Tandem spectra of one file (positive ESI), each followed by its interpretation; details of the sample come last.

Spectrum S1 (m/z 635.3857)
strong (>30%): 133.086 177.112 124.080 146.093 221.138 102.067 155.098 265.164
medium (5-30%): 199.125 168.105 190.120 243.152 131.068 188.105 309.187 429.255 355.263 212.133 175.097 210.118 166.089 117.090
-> Likely HO-PEG14-OH, OCCOCCOCCOCCOCCOCCOCCOCCOCCOCCOCCOCCOCCOCCO (C28H58O15, [M+H]+). Likely class: Organooxygen compounds. Elutes at 4.9 min.
Ranked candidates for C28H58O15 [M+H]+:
  HO-PEG14-OH, OCCOCCOCCOCCOCCOCCOCCOCCOCCOCCOCCOCCOCCOCCO 73%
  other 27%
Peak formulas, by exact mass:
  117.090: C6H13O2+
  133.086: C6H13O3+ (piece *CCOCCOCCO)
  175.097: C8H15O4+
  177.112: C8H17O4+ (piece *CCOCCOCCOCCO)
  221.138: C10H21O5+ (piece *CCOCCOCCOCCOCCO)
  265.164: C12H25O6+ (piece *CCOCCOCCOCCOCCOCCO)

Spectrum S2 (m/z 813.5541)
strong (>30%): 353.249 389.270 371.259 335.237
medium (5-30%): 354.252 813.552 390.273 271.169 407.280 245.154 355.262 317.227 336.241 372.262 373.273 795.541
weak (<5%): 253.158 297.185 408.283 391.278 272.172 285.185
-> Ion formula C48H77O10+; adduct and structure open. Elutes at 4.9 min.

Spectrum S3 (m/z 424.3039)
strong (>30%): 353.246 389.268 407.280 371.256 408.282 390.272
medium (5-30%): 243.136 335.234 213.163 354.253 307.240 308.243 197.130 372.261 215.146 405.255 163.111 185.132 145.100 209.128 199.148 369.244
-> Likely 3-alpha-7-beta-12-keto, CC(CCC(=O)O)C1CCC2C3C(O)CC4CC(O)CCC4(C)C3CC(=O)C12C (C24H38O5, [M+NH4]+). Likely class: Steroids and steroid derivatives. Elutes at 5.0 min.
Ranked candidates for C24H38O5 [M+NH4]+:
  3-alpha-7-beta-12-keto, CC(CCC(=O)O)C1CCC2C3C(O)CC4CC(O)CCC4(C)C3CC(=O)C12C 77%
  other 23%
Peak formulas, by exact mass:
  145.100: C11H13+
  163.111: C11H15O+
  185.132: C14H17+
  199.148: C15H19+
  213.163: C16H21+
  307.240: C23H31+
  308.243: C15H34NO5+
  353.246: C24H33O2+
  354.253: C24H34O2+•
  371.256: C24H35O3+
  389.268: C24H37O4+
  407.280: C24H39O5+

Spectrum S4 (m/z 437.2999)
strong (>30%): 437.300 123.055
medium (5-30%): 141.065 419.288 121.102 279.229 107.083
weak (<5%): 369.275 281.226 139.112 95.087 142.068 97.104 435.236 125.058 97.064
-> C24H41N2O5+; most likely C24H40N2O5 as [M+H]+. No structure assigned. Elutes at 5.0 min.
Peak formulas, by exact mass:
  97.064: C6H9O+
  121.102: C9H13+
  123.055: C6H7N2O+
  139.112: C9H15O+
  141.065: C6H9N2O2+
  279.229: C13H31N2O4+
  281.226: C21H29+
  369.275: C20H37N2O4+
  419.288: C24H39N2O4+
  437.300: C24H41N2O5+ precursor

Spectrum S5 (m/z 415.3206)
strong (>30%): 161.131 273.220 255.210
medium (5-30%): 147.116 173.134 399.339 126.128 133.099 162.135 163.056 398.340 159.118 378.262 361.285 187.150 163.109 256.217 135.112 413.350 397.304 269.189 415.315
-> Small ions: 161.131 C12H17+, 147.116 C11H15+, 135.112 C5H15N2O2+, 126.128 C8H16N+. No confident formula. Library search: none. Elutes at 5.0 min.

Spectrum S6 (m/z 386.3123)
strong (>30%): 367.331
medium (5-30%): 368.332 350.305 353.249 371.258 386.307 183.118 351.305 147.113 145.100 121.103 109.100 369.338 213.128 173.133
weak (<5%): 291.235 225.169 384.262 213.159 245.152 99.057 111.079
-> Small ions: 145.100 C11H13+, 109.100 C8H13+. No confident formula. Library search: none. Elutes at 5.1 min.

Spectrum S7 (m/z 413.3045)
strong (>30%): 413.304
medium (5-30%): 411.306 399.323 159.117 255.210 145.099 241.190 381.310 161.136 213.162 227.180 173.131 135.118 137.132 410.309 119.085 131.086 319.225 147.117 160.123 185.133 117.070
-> Ion formula C27H41O3+; adduct and structure open. Elutes at 5.2 min.

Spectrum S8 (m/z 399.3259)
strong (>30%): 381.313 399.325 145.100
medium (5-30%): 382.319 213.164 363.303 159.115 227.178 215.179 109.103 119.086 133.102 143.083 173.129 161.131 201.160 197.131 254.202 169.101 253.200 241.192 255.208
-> Ion formula C27H43O2+; adduct and structure open. A better scan would help confirm this. Elutes at 5.3 min.
Peak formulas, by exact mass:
  119.086: C9H11+
  169.101: C13H13+
  197.131: C15H17+
  213.164: C16H21+
  215.179: C16H23+
  227.178: C17H23+
  363.303: C27H39+
  381.313: C27H41O+
  399.325: C27H43O2+ precursor

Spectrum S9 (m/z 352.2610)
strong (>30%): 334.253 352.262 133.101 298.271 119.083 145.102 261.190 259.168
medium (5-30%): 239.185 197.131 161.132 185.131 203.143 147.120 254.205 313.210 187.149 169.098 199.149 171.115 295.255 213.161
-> Small ions: 161.132 C12H17+, 133.101 C10H13+. No confident formula. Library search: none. Elutes at 5.3 min.

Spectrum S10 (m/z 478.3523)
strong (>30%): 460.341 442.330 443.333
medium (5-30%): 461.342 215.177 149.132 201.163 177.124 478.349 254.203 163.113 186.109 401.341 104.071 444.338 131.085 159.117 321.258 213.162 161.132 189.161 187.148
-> C28H48NO5+; most likely C28H47NO5 as [M+H]+. No structure assigned. Likely class: Steroids and steroid derivatives. Elutes at 5.3 min.
Ranked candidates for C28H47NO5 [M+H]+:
  CC(CNC(=O)CCC(C)C1CCC2C3C(O)CC4CC(O)CCC4(C)C3CCC12C)C(=O)O 8%
  CCOC(=O)CNC(=O)CCC(C)C1CCC2C3CCC4CC(O)CCC4(C)C3CC(O)C12C 7%
  CCOC(=O)CNC(=O)CCC(C)C1CCC2C3C(O)CC4CC(O)CCC4(C)C3CCC12C 7%
  CC(CC(=O)O)NC(=O)CCC(C)C1CCC2C3C(O)CC4CC(O)CCC4(C)C3CCC12C 6%
  COC(=O)CCNC(=O)CCC(C)C1CCC2C3C(O)CC4CC(O)CCC4(C)C3CCC12C 4%
  other 68%
Peak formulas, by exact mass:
  131.085: C10H11+
  149.132: C11H17+
  159.117: C12H15+
  161.132: C12H17+
  187.148: C14H19+
  201.163: C15H21+
  213.162: C16H21+
  401.341: C27H45O2+
  442.330: C28H44NO3+
  460.341: C28H46NO4+
  478.349: C28H48NO5+ precursor

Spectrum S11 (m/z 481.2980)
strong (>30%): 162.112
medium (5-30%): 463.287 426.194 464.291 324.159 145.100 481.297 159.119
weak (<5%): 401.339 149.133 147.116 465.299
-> Precursor loses H2O to 463.287. Small ions: 162.112 C7H16NO3+. No confident formula. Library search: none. Elutes at 5.4 min.

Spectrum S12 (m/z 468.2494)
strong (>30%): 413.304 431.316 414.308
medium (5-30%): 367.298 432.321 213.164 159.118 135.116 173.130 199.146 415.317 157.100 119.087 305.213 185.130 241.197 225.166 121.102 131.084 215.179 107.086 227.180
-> Small ions: 135.116 C10H15+, 107.086 C8H11+. No confident formula. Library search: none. Elutes at 5.4 min.

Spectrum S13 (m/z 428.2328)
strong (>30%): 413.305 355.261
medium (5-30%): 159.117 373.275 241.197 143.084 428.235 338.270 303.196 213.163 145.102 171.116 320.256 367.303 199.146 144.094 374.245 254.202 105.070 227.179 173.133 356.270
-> Small ions: 171.116 C13H15+, 159.117 C12H15+, 143.084 C11H11+, 105.070 C8H9+. No confident formula. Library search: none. Elutes at 5.4 min.

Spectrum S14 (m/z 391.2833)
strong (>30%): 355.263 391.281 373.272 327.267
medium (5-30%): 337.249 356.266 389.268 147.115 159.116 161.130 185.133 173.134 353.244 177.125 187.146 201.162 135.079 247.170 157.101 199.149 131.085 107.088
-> Ion formula C24H39O4+; adduct and structure open. Elutes at 5.4 min.

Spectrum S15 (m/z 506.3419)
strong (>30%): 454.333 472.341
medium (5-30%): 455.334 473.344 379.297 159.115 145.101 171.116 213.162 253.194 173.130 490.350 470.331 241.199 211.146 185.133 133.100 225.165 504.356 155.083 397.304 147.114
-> Small ions: 171.116 C13H15+, 145.101 C11H13+, 133.100 C10H13+. No confident formula. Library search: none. Elutes at 5.5 min.

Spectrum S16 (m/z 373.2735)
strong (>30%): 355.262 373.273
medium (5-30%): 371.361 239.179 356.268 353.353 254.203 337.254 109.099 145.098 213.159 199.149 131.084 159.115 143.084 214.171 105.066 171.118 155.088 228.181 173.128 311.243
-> Ion formula C24H37O3+; adduct and structure open. Elutes at 5.5 min.

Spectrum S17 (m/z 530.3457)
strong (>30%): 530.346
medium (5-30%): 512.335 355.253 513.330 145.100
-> Ion formula C29H49NNaO6+; adduct and structure open. This ion alone may not settle the call. Elutes at 5.5 min.

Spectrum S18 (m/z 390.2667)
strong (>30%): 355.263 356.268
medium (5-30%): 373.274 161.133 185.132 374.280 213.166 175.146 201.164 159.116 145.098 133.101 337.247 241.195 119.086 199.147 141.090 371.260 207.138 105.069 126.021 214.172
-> Small ions: 159.116 C12H15+, 133.101 C10H13+, 119.086 C9H11+, 105.069 C8H9+. No confident formula. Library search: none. Elutes at 5.7 min.

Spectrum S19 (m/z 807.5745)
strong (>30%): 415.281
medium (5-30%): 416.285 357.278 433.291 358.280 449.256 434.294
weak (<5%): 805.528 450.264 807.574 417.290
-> Ion formula C48H80NaO8+; adduct and structure open. A better scan would help confirm this. Elutes at 5.9 min.
Peak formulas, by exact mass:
  357.278: C24H37O2+
  433.291: C24H42NaO5+
  807.574: C48H80NaO8+ precursor

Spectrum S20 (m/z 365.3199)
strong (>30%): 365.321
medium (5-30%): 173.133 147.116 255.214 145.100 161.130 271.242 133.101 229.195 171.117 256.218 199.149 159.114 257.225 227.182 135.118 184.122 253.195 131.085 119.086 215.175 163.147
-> Ion formula probably C27H41+. Elutes at 6.1 min.

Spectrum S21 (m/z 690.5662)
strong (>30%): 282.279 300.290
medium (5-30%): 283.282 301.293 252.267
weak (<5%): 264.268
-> Ranked ion formulas (unconfirmed): C42H76NO6+ (68% of fragment height). If C42H76NO6+: fragments: 300.290 C18H38NO2+, 282.279 C18H36NO+, 264.268 C18H34N+, 252.267 C17H34N+. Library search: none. Elutes at 6.1 min.

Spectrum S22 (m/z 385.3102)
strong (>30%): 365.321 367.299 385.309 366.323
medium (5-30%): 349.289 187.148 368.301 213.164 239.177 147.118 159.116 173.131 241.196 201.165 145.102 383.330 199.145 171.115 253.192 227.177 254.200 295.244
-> Precursor loses H2O to 367.299, 2 H2O to 349.289. Small ions: 159.116 C12H15+, 145.102 C11H13+. No confident formula. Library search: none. Elutes at 6.2 min.

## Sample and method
Sample origin: Homo sapiens
MS platform: maXis
Study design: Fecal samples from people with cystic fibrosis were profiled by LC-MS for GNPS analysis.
Material: feces
Clinical group: cystic fibrosis
Project: CF Fecal study
Keywords: cystic fibrosis, fecal
